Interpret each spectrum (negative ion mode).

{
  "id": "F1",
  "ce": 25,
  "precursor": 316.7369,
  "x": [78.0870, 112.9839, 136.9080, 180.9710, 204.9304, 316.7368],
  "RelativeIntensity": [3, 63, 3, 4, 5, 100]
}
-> Likely inorganic or metal-containing ion. The spectrum may be mixed. RT 19.9 min.

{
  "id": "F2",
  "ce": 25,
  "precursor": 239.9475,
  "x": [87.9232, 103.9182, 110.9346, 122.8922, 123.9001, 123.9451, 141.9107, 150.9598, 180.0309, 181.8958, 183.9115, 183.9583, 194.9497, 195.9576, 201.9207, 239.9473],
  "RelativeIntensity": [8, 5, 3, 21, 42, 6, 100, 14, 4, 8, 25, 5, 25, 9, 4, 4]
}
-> Likely inorganic or metal-containing ion. RT 19.9 min.

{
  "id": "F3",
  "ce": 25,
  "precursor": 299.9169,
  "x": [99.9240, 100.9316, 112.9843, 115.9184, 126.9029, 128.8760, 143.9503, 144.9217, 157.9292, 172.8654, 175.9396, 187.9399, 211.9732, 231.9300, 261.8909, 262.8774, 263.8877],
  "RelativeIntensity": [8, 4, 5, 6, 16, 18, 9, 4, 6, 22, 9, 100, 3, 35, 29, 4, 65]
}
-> Likely inorganic or metal-containing ion. RT 19.9 min.

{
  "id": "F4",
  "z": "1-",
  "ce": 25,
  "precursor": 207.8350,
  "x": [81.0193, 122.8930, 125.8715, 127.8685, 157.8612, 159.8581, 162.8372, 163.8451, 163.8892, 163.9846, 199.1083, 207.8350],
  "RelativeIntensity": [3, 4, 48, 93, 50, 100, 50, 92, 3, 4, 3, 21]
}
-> Likely inorganic or metal-containing ion. RT 19.9 min.

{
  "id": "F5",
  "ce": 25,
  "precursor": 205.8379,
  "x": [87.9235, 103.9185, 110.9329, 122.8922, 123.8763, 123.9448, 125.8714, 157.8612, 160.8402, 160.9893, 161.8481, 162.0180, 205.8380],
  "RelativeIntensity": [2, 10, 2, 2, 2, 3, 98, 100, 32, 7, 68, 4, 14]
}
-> Likely inorganic or metal-containing ion. RT 19.9 min.

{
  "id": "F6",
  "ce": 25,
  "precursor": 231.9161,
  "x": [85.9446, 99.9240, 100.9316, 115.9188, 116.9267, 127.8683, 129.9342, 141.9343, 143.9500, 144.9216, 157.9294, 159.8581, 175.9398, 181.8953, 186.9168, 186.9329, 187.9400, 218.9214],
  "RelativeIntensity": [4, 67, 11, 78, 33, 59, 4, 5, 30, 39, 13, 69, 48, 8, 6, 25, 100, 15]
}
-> Likely inorganic or metal-containing ion. The spectrum may be mixed. RT 19.9 min.

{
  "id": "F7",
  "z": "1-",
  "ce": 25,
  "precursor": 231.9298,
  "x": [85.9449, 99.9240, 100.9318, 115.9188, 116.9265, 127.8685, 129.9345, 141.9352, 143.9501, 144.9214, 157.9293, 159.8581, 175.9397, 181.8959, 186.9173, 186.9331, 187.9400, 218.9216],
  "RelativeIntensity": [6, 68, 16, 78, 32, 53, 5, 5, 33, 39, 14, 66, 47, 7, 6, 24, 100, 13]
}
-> Likely inorganic or metal-containing ion. RT 19.9 min.

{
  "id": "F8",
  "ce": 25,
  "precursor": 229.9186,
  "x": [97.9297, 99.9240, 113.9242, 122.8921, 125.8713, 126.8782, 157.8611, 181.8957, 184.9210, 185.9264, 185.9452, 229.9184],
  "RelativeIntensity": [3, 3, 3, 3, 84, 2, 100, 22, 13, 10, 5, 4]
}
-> Likely inorganic or metal-containing ion. RT 19.9 min.

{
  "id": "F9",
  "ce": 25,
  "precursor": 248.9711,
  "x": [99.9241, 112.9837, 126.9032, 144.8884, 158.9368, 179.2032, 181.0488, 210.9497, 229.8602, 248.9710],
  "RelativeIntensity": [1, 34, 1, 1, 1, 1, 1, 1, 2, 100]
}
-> Likely inorganic or metal-containing ion. RT 19.9 min.

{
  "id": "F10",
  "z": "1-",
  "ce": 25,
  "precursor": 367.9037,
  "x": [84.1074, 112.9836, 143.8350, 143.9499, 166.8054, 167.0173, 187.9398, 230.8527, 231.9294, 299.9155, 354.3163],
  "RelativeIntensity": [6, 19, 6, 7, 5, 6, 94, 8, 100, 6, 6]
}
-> Likely inorganic or metal-containing ion. RT 19.9 min.

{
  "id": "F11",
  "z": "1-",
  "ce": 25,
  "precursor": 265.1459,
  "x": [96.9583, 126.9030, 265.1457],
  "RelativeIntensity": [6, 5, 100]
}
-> Likely inorganic or metal-containing ion. RT 19.9 min.

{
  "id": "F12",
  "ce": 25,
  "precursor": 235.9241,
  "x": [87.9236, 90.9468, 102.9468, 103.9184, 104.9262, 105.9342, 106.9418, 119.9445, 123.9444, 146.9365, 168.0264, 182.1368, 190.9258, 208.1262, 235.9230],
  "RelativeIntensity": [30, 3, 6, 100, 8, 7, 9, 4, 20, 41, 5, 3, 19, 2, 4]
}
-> Likely inorganic or metal-containing ion. RT 19.9 min.

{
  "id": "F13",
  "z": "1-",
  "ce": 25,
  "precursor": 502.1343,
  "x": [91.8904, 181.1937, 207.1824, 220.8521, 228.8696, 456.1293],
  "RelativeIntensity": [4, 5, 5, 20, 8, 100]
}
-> Precursor loses CH2O2 to 456.1293. RT 20.0 min.

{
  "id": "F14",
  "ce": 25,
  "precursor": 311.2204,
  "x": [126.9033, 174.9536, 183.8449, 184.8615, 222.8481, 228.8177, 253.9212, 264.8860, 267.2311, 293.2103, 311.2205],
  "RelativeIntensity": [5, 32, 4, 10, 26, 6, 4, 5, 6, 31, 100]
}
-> Ion formula probably C18H31O4-. RT 20.0 min.

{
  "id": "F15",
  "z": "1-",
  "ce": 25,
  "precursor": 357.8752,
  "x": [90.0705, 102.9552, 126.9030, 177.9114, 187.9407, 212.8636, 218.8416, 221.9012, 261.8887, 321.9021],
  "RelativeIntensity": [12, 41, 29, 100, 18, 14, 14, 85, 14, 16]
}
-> Likely inorganic or metal-containing ion. RT 20.0 min.

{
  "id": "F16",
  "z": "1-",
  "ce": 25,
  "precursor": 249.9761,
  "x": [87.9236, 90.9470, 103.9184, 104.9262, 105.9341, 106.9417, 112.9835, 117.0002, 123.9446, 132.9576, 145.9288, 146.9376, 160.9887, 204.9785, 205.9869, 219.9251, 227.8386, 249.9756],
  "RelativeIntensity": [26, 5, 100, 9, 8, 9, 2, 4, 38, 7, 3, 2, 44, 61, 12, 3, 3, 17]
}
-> Likely inorganic or metal-containing ion. RT 20.0 min.

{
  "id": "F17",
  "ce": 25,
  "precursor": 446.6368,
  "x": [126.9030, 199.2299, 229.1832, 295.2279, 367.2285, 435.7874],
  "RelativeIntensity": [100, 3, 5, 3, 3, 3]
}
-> Likely inorganic or metal-containing ion. RT 20.0 min.

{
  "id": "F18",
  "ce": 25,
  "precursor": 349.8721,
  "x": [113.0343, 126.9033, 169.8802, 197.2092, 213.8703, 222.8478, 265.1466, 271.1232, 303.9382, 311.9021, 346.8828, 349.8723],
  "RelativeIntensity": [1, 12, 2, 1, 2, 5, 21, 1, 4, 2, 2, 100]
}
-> Likely inorganic or metal-containing ion. RT 20.0 min.

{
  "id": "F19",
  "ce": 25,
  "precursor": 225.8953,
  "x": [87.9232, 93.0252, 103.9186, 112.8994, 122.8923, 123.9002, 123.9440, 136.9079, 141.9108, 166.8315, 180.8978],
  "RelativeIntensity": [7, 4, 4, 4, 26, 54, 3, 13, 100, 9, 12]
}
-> Likely inorganic or metal-containing ion. RT 20.0 min.

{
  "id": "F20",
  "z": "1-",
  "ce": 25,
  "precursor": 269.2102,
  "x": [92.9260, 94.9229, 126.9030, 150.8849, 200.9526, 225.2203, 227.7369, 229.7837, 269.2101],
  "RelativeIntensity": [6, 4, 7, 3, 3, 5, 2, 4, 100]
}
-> Ion formula probably C16H29O3-. RT 20.0 min.

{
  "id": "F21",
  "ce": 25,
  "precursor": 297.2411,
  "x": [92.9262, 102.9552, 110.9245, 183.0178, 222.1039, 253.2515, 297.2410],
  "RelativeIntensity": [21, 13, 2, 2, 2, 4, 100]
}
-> Likely inorganic or metal-containing ion. RT 20.0 min.

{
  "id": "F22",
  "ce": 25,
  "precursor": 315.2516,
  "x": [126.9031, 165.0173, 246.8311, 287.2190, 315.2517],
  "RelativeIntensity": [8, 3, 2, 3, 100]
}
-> Ion formula C18H35O4-; adduct and structure open. A better scan would help confirm this. RT 20.0 min.

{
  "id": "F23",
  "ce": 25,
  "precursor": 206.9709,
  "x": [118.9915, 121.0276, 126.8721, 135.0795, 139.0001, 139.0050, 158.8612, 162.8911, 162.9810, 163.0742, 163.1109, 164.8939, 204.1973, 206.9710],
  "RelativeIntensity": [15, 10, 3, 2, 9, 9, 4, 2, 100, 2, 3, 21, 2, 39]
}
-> Likely inorganic or metal-containing ion. RT 20.0 min.

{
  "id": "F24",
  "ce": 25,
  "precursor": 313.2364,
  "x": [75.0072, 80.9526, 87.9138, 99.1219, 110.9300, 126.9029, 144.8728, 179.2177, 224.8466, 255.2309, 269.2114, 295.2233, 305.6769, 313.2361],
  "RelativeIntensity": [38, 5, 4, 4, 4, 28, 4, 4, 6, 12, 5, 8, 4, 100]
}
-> Ion formula probably C18H33O4-. RT 20.0 min.

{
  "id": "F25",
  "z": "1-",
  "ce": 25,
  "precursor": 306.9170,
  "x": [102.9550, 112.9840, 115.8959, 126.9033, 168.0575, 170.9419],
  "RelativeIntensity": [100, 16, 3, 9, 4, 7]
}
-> Likely inorganic or metal-containing ion. RT 20.0 min.

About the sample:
Organism or sample type: Mus musculus
Instrument: Thermo Q Exactive Plus Orbitrap
Preparation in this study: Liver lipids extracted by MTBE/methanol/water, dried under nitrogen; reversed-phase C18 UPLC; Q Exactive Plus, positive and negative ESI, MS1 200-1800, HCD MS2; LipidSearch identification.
This injection: method: negative mode, reversed phase C18; material: liver; treatment: normal diet; genotype: LBP overexpression knock-in (LBP KI/KI); time: 16 weeks
Project: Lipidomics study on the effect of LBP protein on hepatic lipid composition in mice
